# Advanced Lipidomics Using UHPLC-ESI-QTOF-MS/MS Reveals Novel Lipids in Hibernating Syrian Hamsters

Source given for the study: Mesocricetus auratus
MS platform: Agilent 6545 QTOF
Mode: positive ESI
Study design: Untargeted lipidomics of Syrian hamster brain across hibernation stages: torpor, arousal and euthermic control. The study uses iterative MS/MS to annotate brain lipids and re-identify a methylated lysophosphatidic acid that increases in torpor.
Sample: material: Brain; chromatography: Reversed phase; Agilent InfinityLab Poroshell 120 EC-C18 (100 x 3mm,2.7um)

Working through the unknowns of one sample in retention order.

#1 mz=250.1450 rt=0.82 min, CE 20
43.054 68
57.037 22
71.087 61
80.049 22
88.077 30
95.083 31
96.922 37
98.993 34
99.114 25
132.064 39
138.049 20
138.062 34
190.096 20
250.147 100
Ranked ion formulas (unconfirmed): C14H20NO3+ (49% of fragment height); C11H24NO3S+ (58% of fragment height). Top candidate: [M+H]+ of C14H19NO3. Under C14H20NO3+: peaks explained: 132.064 C5H10NO3+, 88.077 C4H10NO+, 80.049 C5H6N+, 71.087 C5H11+, 43.054 C3H7+.

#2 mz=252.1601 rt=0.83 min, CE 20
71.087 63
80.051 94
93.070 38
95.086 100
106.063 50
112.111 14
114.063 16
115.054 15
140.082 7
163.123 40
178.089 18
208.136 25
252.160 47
Ranked ion formulas (unconfirmed): C14H22NO3+ (72% of fragment height). Top candidate: [M+H]+ of C14H21NO3. Under C14H22NO3+: assigned ions: 115.054 C9H7+, 112.111 C7H14N+, 95.086 C7H11+, 93.070 C7H9+, 80.051 C5H6N+, 71.087 C5H11+.

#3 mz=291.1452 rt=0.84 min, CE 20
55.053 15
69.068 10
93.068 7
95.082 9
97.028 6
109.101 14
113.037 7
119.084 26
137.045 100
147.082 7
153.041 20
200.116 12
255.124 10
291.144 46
Ranked ion formulas (unconfirmed): C14H19N4O3+ (85% of fragment height). By mass alone: 69.068 C5H9+, 55.053 C4H7+.

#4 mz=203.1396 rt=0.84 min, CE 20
43.056 20 C3H7+
44.049 22 C2H6N+
46.029 33 CH4NO+
57.070 22 C4H9+
70.065 28 C4H8N+
82.074 25
85.039 100 C3H5N2O+
88.087 18
91.022 34
98.059 17 C5H8NO+
100.110 33
116.069 29 C5H10NO2+
125.100 27
143.106 21 C8H15O2+
Best ion formula, uncertain: C9H19N2O3+. This spectrum alone may not be enough to confirm it.

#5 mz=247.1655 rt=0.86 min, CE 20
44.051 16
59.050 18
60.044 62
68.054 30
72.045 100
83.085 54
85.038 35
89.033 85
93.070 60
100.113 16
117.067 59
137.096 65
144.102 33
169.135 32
Ranked ion formulas (unconfirmed): C11H23N2O4+ (92% of fragment height). Under C11H23N2O4+: main product ions: 169.135 C9H17N2O+, 144.102 C7H14NO2+, 137.096 C9H13O+, 117.067 C4H9N2O2+, 100.113 C6H14N+, 93.070 C7H9+, 89.033 C2H5N2O2+, 85.038 C3H5N2O+, 83.085 C6H11+, 72.045 C3H6NO+, 60.044 C2H6NO+, 59.050 C3H7O+, 44.051 C2H6N+.

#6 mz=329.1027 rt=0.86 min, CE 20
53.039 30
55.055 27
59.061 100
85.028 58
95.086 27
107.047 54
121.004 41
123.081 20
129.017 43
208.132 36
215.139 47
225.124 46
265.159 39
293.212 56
By mass alone: 59.061 C2H7N2+, 55.055 C4H7+, 53.039 C4H5+. The spectrum may be mixed.

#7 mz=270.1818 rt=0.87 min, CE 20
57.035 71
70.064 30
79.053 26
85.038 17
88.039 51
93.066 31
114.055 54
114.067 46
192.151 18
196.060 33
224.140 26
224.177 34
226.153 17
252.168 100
Precursor loses CH2O2 to 224.177, C2H6O to 224.140. By mass alone: 114.055 C5H8NO2+, 88.039 C3H6NO2+, 85.038 C3H5N2O+, 70.064 C4H8N+.

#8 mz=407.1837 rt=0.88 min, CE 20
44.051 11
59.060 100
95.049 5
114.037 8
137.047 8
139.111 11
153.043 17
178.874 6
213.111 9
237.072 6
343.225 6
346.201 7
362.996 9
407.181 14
By mass alone: 59.060 C2H7N2+, 44.051 C2H6N+.

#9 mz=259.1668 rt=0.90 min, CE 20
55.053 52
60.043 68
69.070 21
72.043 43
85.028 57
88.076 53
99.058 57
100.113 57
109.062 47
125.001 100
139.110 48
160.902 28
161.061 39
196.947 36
By mass alone: 100.113 C6H14N+, 88.076 C4H10NO+, 69.070 C5H9+, 60.043 C2H6NO+, 55.053 C4H7+.

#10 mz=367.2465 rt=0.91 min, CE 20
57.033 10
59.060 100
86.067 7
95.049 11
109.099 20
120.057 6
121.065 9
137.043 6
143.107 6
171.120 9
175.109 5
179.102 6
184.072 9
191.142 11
By mass alone: 59.060 C2H7N2+, 57.033 C3H5O+. The spectrum may be mixed.

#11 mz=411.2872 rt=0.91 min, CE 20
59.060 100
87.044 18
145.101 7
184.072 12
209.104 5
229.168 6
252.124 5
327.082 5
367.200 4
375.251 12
By mass alone: 87.044 C4H7O2+, 59.060 C2H7N2+.

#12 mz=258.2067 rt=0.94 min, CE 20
43.019 29 C2H3O+
45.033 27 C2H5O+
62.061 23 C2H8NO+
86.061 100 C4H8NO+
86.096 40 C5H12N+
96.079 20
97.066 22 C6H9O+
98.060 32 C5H8NO+
109.066 46 C7H9O+
114.089 59
174.131 38
188.116 10
240.196 85 C14H26NO2+
Best ion formula, uncertain: C14H28NO3+.

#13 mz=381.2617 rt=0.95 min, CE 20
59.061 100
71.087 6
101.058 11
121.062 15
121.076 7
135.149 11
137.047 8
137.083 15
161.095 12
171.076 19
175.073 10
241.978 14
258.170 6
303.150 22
By mass alone: 71.087 C5H11+, 59.061 C2H7N2+.

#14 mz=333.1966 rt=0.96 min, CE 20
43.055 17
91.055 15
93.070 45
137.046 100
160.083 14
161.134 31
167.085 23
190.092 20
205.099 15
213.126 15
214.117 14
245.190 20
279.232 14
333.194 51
By mass alone: 43.055 C3H7+.

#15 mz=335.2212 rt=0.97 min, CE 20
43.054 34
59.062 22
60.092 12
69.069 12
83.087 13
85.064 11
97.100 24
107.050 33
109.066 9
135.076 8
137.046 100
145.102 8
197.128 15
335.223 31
By mass alone: 109.066 C7H9O+, 97.100 C7H13+, 83.087 C6H11+, 69.069 C5H9+, 59.062 C2H7N2+, 43.054 C3H7+.

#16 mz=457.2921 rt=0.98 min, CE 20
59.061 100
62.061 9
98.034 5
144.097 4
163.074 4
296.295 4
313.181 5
By mass alone: 62.061 C2H8NO+, 59.061 C2H7N2+.

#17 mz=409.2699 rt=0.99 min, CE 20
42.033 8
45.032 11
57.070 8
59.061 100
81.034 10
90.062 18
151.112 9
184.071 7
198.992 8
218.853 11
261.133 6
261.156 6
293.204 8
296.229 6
By mass alone: 59.061 C2H7N2+, 57.070 C4H9+, 45.032 C2H5O+, 42.033 C2H4N+.

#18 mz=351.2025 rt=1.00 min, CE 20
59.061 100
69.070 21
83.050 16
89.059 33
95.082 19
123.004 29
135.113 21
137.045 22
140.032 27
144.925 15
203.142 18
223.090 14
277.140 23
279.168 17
By mass alone: 89.059 C4H9O2+, 69.070 C5H9+, 59.061 C2H7N2+.

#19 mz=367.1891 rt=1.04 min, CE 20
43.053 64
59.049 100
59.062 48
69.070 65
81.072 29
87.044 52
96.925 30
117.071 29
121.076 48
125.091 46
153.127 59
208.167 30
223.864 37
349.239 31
By mass alone: 87.044 C4H7O2+, 81.072 C6H9+, 69.070 C5H9+, 59.062 C2H7N2+, 59.049 C3H7O+, 43.053 C3H7+.

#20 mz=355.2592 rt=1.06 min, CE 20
59.061 100 C2H7N2+
61.040 52
83.050 52 C5H7O+
85.041 77
95.086 32 C7H11+
113.096 59 C7H13O+
125.094 48 C8H13O+
135.113 29 C5H15N2O2+
138.127 31 C9H16N+
146.095 31 C10H12N+
155.105 45 C9H15O2+
166.120 29
276.226 27
319.239 52 C19H31N2O2+
Best ion formula, uncertain: C19H35N2O4+.

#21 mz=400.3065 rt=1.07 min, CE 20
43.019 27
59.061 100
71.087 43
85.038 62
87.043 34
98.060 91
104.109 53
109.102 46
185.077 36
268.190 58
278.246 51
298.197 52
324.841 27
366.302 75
By mass alone: 109.102 C8H13+, 104.109 C5H14NO+, 87.043 C4H7O2+, 85.038 C3H5N2O+, 71.087 C5H11+, 59.061 C2H7N2+, 43.019 C2H3O+.

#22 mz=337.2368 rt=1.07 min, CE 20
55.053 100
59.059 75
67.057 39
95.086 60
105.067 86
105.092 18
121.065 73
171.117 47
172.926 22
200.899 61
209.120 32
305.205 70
By mass alone: 105.092 C5H13O2+, 95.086 C7H11+, 59.059 C2H7N2+, 55.053 C4H7+.

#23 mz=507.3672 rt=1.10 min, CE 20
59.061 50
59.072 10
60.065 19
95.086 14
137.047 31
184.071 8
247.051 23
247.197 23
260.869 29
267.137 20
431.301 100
By mass alone: 95.086 C7H11+, 59.061 C2H7N2+.

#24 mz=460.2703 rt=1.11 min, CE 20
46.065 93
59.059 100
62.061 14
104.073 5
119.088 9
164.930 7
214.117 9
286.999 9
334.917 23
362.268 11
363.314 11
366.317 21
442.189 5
By mass alone: 62.061 C2H8NO+, 59.059 C2H7N2+, 46.065 C2H8N+.

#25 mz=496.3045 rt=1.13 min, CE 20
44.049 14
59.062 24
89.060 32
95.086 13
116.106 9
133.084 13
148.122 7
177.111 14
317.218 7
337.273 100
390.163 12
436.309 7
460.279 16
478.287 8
Precursor loses 2 H2O to 460.279. By mass alone: 89.060 C4H9O2+, 59.062 C2H7N2+, 44.049 C2H6N+.

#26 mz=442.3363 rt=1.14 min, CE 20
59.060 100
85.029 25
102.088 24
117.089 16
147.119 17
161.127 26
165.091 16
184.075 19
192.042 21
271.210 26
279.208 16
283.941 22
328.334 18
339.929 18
By mass alone: 59.060 C2H7N2+.

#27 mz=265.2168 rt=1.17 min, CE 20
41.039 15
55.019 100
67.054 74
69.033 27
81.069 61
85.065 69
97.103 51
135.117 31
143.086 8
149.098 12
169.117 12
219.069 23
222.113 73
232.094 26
By mass alone: 97.103 C7H13+, 55.019 C3H3O+, 41.039 C3H5+.

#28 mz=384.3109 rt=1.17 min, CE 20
59.049 30 C3H7O+
59.061 26
71.085 14 C5H11+
86.061 26 C4H8NO+
87.044 16 C4H7O2+
93.070 22 C7H9+
98.060 35 C5H8NO+
107.083 12
133.100 31 C10H13+
139.073 17
163.146 14 C12H19+
189.165 16 C14H21+
348.292 12 C22H38NO2+
366.301 100 C22H40NO3+
Best ion formula, uncertain: C22H42NO4+.

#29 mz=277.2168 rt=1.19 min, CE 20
62.983 60
71.086 83 C5H11+
79.054 38 C6H7+
81.069 87 C6H9+
85.064 33 C5H9O+
87.044 88 C4H7O2+
93.070 100 C7H9+
95.089 41
107.082 36
115.038 46
151.108 64
161.096 65 C11H13O+
175.146 90 C13H19+
190.086 48
Best ion formula, uncertain: C18H29O2+.
Chance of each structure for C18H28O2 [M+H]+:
  Bolandiol, CC12CCC3C4CCC(O)C=C4CCC3C1CCC2O: 39%
  19-Nor-5-androstenediol, CC12CCC3C4CCC(O)CC4=CCC3C1CCC2O: 3%
  not listed: 58%
